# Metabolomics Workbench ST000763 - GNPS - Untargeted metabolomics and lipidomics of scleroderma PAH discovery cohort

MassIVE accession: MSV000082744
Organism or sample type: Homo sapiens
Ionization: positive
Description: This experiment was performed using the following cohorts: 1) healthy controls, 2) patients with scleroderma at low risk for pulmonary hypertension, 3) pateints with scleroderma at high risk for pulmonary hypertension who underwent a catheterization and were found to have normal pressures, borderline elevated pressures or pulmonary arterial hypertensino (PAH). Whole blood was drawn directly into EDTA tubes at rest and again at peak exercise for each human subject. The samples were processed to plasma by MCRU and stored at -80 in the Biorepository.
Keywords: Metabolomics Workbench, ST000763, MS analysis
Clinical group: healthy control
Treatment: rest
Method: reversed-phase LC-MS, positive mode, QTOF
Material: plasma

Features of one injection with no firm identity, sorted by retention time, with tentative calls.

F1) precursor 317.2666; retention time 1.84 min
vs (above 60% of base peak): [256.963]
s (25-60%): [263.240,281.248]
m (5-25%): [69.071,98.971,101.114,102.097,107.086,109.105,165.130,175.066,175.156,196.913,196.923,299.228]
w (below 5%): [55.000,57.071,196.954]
The ion is C18H37O4+. A better scan would help confirm this.

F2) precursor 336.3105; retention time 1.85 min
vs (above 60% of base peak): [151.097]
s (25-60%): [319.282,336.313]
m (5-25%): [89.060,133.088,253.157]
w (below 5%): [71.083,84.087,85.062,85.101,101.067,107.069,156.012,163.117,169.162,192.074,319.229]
Tentatively Triethylene Glycol Monododecyl Ether, CCCCCCCCCCCCOCCOCCOCCO or a related isomer (C18H38O4, [M+NH4]+). Likely class: Organooxygen compounds. A better scan would help confirm this.
Ranked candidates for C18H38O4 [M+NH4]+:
Triethylene Glycol Monododecyl Ether, CCCCCCCCCCCCOCCOCCOCCO (67%)
2-[2-[2-(10-methylundecoxy)ethoxy]ethoxy]ethanol, CC(C)CCCCCCCCCOCCOCCOCCO (5%)
2-[2-[2-(3-methylundecoxy)ethoxy]ethoxy]ethanol, CCCCCCCCC(C)CCOCCOCCOCCO (4%)
2-[2-[2-(9-methylundecoxy)ethoxy]ethoxy]ethanol, CCC(C)CCCCCCCCOCCOCCOCCO (4%)
2-[2-[2-(5-methylundecoxy)ethoxy]ethoxy]ethanol, CCCCCCC(C)CCCCOCCOCCOCCO (3%)
none of these (17%)
Fragment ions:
151.097: C6H15O4+ loss of C12H27N
336.313: precursor

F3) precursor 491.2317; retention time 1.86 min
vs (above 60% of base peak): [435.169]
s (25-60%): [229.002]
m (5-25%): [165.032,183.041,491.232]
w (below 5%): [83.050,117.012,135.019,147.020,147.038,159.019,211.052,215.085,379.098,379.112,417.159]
Ion formula probably C23H41O7P2+. Likely class: Benzene and substituted derivatives.
Fragment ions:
165.032: C5H10O4P+
229.002: C5H11O6P2+
417.159: C19H31O6P2+ loss of C4H10O
435.169: C19H33O7P2+ loss of C4H8
491.232: precursor

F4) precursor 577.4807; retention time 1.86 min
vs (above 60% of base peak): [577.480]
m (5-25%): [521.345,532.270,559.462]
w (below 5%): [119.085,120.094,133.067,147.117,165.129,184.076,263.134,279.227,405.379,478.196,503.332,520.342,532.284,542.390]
Ion formula probably C36H65O5+. A better scan would help confirm this.

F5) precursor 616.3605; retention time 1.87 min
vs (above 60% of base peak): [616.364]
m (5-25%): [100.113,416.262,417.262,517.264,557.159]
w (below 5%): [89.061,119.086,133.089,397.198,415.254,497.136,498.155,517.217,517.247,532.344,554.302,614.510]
Fragments with one fitting formula: 119.086 C9H11+, 89.061 C4H9O2+.

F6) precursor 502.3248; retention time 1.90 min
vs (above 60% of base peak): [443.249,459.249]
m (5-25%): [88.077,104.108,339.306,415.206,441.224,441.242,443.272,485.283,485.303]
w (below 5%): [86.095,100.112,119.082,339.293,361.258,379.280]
Ion formula probably C24H50NNaO6P+. A better scan would help confirm this.

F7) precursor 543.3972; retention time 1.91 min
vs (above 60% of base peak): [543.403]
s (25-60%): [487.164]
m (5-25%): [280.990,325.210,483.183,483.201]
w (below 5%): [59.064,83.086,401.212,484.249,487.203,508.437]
Ion formula probably C32H56NaO5+. This ion alone may not settle the call.

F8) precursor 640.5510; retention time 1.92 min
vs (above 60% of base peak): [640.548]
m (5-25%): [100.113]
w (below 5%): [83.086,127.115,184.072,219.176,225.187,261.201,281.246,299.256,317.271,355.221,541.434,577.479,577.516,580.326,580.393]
Fragments with one fitting formula: 100.113 C6H14N+, 83.086 C6H11+.

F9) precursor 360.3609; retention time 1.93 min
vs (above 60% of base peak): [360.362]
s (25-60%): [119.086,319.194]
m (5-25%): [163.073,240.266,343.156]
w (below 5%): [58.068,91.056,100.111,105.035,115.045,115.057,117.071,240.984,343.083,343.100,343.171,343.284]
Ion formula probably C25H46N+.

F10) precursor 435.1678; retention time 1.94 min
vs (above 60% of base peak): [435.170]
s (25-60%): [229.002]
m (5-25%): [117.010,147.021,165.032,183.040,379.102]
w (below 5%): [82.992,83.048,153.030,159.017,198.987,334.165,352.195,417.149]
Likely formula C19H32O7P2 ([M+H]+, ion C19H33O7P2+). A better scan would help confirm this.
Ranked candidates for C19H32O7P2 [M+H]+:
CC(C)(C)c1ccc(OP2OCC(CO)(COP(O)O)CO2)c(C(C)(C)C)c1 (in silico) (13%)
none of these (87%)
Fragment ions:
83.048: C5H7O+
147.021: C5H8O3P+
165.032: C5H10O4P+
229.002: C5H11O6P2+
435.170: precursor

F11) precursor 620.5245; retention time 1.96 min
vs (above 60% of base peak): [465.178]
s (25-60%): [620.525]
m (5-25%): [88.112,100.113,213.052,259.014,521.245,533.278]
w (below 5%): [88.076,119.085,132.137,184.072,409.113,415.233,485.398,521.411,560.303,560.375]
Fragments with one fitting formula: 100.113 C6H14N+, 88.112 C5H14N+.

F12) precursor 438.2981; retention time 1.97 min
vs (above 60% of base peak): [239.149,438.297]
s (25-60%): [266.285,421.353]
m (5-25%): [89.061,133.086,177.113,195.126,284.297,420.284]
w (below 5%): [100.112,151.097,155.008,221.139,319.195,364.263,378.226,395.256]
Ion formula probably C21H45NO6P+.

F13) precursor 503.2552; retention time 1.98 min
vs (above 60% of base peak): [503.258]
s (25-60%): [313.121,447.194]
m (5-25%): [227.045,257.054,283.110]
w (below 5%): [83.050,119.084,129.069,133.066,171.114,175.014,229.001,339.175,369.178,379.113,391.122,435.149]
Neutral losses: C4H8 to 447.194. Fragments with one fitting formula: 83.050 C5H7O+.

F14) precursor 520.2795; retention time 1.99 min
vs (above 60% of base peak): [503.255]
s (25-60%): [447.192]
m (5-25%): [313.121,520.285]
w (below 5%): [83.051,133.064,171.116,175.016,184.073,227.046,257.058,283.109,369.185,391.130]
Tentative formulas, best first: C30H38N3O5+ (92% of fragment height); C28H43NO6P+ (96% of fragment height). Assuming C30H38N3O5+: main product ions: 503.255 C30H35N2O5+, 447.192 C26H27N2O5+, 283.109 C16H15N2O3+. Neutral losses: NH3 to 503.255.

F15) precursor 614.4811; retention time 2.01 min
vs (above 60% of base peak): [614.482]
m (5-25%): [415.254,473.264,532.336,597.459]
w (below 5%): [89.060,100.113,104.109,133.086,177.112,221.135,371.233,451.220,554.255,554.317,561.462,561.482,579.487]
Likely formula C31H64O10 ([M+NH4]+, ion C31H68NO10+).
Ranked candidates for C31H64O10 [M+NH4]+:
CCCCCCCCCCCCCOCCOCCOCCOCCOCCOCCOCCOCCOCCO (17%)
CC(C)CCCCCCCCCCOCCOCCOCCOCCOCCOCCOCCOCCOCCO (7%)
CCCCCCCCCCCC(C)OCCOCCOCCOCCOCCOCCOCCOCCOCCO (in silico) (6%)
none of these (70%)
Fragment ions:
89.060: C4H9O2+
133.086: C6H13O3+
177.112: C8H17O4+
415.254: C18H39O10+ loss of C13H29N
597.459: C31H65O10+ loss of NH3
614.482: precursor
